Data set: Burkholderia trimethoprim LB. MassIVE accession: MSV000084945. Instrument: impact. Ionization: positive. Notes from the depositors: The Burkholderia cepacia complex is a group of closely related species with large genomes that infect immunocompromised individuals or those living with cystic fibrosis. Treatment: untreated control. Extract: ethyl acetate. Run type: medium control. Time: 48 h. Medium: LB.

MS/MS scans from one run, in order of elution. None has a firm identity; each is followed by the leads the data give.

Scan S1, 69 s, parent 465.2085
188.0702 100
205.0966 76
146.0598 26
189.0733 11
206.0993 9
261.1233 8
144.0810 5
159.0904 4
Tentative composition C25H29N4O5+.
Peak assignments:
261.1233 = C14H17N2O3+
205.0966 = C11H13N2O2+
188.0702 = C11H10NO2+
159.0904 = C10H11N2+
146.0598 = C9H8NO+
144.0810 = C10H10N+
Possible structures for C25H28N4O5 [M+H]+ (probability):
O=C(O)C(Cc1c[nH]c2ccccc12)NC(=O)C(Cc1ccc(O)cc1)NC(=O)C1CCCN1: 0.15
O=C(O)C(Cc1c[nH]c2ccccc12)NC(=O)C(Cc1ccccc1)NC(=O)C1CC(O)CN1 (in silico): 0.04
none of these: 0.81

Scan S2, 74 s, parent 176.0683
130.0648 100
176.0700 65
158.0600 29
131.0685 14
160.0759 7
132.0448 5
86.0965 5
Ion C10H10NO2+, likely [M+H]+ of C10H9NO2; structure open.
Peak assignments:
176.0700 = precursor
158.0600 = C10H8NO+ (loss of H2O)
132.0448 = C8H6NO+ (loss of C2H4O)
130.0648 = C9H8N+ (loss of CH2O2)
Possible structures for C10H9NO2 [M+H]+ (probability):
Indole-3-acetic acid, O=C(O)Cc1c[nH]c2ccccc12: 0.32
Indole-2-acetic acid, O=C(O)Cc1cc2ccccc2[nH]1: 0.12
none of these: 0.56

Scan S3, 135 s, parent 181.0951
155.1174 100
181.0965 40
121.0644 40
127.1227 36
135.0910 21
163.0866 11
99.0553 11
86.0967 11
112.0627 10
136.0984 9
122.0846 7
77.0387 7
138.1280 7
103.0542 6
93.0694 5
Tentative composition C9H13N2O2+.

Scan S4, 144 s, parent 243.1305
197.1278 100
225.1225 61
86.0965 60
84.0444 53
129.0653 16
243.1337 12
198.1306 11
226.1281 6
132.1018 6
Low-mass fragments fit 86.0965 C5H12N+. Possible markers: 86.0965 (leucine or isoleucine immonium).

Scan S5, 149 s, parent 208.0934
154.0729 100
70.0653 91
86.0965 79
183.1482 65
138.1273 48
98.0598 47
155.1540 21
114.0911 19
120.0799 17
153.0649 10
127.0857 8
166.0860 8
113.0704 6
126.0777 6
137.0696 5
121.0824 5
Low-mass fragments fit 86.0965 C5H12N+, 70.0653 C4H8N+. Possible markers: 86.0965 (leucine or isoleucine immonium), 70.0653 (proline immonium).

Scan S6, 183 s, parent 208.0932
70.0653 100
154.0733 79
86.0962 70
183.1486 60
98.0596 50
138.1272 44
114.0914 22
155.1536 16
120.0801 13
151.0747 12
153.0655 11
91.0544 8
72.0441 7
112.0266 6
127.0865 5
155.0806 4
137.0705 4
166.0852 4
Low-mass fragments fit 86.0962 C5H12N+, 72.0441 C3H6NO+, 70.0653 C4H8N+. Possible markers: 86.0962 (leucine or isoleucine immonium), 70.0653 (proline immonium).

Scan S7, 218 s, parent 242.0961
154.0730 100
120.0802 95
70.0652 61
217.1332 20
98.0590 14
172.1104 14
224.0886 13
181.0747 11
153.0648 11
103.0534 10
Candidate ion formulas, none certain: C10H16N3O2S+ (71% of fragment height). If right, neutral C10H15N3O2S, [M+H]+. Assuming C10H16N3O2S+: peaks explained: 153.0648 C7H9N2O2+, 120.0802 C8H10N+, 103.0534 C8H7+, 98.0590 C5H8NO+, 70.0652 C4H8N+.

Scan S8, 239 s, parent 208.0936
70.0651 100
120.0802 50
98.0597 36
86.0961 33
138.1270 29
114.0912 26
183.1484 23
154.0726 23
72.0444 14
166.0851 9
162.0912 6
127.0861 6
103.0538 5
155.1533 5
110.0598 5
Low-mass fragments fit 86.0961 C5H12N+, 72.0444 C3H6NO+, 70.0651 C4H8N+. Possible markers: 86.0961 (leucine or isoleucine immonium), 70.0651 (proline immonium). Candidate ion formulas, none certain: C9H13F3NO+ (61% of fragment height).

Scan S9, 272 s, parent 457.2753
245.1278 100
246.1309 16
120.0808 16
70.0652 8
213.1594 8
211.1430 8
Low-mass fragments fit 120.0808 C8H10N+, 70.0652 C4H8N+. Possible markers: 120.0808 (phenylalanine immonium).

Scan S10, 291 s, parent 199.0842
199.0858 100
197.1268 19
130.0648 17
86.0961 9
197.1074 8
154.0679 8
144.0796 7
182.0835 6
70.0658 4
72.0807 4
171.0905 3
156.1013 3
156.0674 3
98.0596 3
Tentative composition C12H11N2O+.

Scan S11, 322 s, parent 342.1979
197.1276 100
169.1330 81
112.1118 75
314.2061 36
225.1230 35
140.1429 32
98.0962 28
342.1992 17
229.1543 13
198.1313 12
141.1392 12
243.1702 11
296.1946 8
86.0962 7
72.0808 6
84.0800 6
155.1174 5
Low-mass fragments fit 141.1392 C8H17N2+, 140.1429 C9H18N+, 112.1118 C7H14N+, 98.0962 C6H12N+, 86.0962 C5H12N+, 84.0800 C5H10N+, 72.0808 C4H10N+.

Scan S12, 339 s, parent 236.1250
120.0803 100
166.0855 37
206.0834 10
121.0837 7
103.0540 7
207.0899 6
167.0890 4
Tentatively Phe-C4:0, CCCC(=O)NC(Cc1ccccc1)C(=O)O (C13H17NO3, [M+H]+). Class: Carboxylic acids and derivatives.
Peak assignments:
166.0855 = C9H12NO2+ (loss of C4H6O)
120.0803 = C8H10N+
103.0540 = C8H7+
Possible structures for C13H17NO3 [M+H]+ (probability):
Phe-C4:0, CCCC(=O)NC(Cc1ccccc1)C(=O)O: 0.53
2-(2-methylpropanoylamino)-3-phenylpropanoic acid, CC(C)C(=O)NC(Cc1ccccc1)C(=O)O: 0.18
none of these: 0.29

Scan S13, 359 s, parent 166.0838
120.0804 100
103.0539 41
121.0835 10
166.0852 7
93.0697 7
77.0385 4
Ion C9H12NO2+, likely [M+H]+ of C9H11NO2; structure open.
Peak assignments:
166.0852 = precursor
120.0804 = C8H10N+ (loss of CH2O2)
103.0539 = C8H7+ (loss of CH5NO2)
93.0697 = C7H9+ (loss of C2H3NO2)
77.0385 = C6H5+ (loss of C3H7NO2)
Possible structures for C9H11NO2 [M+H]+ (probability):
Phenylalanine, NC(Cc1ccccc1)C(=O)O: 0.15
none of these: 0.85

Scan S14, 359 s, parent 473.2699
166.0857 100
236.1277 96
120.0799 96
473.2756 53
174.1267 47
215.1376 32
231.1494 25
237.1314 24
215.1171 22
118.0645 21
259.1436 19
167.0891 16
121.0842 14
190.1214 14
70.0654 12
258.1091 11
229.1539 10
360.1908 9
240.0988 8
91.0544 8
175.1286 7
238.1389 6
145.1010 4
Low-mass fragments fit 91.0544 C7H7+, 70.0654 C4H8N+.

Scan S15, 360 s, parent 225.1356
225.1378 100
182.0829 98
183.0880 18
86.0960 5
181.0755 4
[M+H]+ of C15H16N2; a weak lead is 1-butyl-9H-pyrido[3,4-b]indole, CCCCc1nccc2c1[nH]c1ccccc12 or something close to it.
Peak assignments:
225.1378 = precursor
181.0755 = C12H9N2+ (loss of C3H8)
86.0960 = C5H12N+
Possible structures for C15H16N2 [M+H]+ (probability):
1-(2-methylpropyl)-9H-pyrido[3,4-b]indole, CC(C)Cc1nccc2c1[nH]c1ccccc12: 0.30
1-butyl-9H-pyrido[3,4-b]indole, CCCCc1nccc2c1[nH]c1ccccc12: 0.16
Marinoquinoline B, CC(C)Cc1nc2ccccc2c2cc[nH]c12: 0.04
none of these: 0.50

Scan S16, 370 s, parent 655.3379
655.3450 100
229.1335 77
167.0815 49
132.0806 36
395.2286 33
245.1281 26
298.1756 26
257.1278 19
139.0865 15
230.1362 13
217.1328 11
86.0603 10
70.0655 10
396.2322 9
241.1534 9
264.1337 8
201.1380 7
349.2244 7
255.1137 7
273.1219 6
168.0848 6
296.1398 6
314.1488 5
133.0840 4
Low-mass fragments fit 132.0806 C9H10N+, 86.0603 C4H8NO+, 70.0655 C4H8N+.

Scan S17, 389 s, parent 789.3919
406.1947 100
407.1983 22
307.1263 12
Tentative composition C36H58N6NaO12+.

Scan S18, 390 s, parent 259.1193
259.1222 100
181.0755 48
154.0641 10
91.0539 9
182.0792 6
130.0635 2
Candidate ion formulas, none certain: C13H15N4O2+ (100% of fragment height). If right, neutral C13H14N4O2, [M+H]+. Assuming C13H15N4O2+: peaks explained: 181.0755 C12H9N2+, 154.0641 C11H8N+, 130.0635 C9H8N+, 91.0539 C7H7+.

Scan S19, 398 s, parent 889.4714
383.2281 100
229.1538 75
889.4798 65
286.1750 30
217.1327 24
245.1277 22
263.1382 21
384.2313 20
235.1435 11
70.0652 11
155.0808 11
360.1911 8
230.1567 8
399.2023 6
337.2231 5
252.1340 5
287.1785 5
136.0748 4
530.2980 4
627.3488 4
[M+H]+ of C46H64N8O10; a weak lead is CCC(C)C(NC(=O)C1CCCN1C(=O)CNC(=O)C1CCCN1C(=O)C(Cc1ccccc1)NC(=O)C1CCCN1C(=O)C(Cc1ccc(O)cc1)NC(=O)C(N)C(C)C)C(=O)O or something close to it. Class: Carboxylic acids and derivatives.
Peak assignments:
889.4798 = precursor
252.1340 = C12H18N3O3+
235.1435 = C13H19N2O2+
229.1538 = C11H21N2O3+
217.1327 = C13H17N2O+
155.0808 = C7H11N2O2+
136.0748 = C8H10NO+
70.0652 = C4H8N+
Possible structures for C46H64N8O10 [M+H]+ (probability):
CCC(C)C(NC(=O)C1CCCN1C(=O)CNC(=O)C1CCCN1C(=O)C(Cc1ccccc1)NC(=O)C1CCCN1C(=O)C(Cc1ccc(O)cc1)NC(=O)C(N)C(C)C)C(=O)O: 0.38
none of these: 0.62
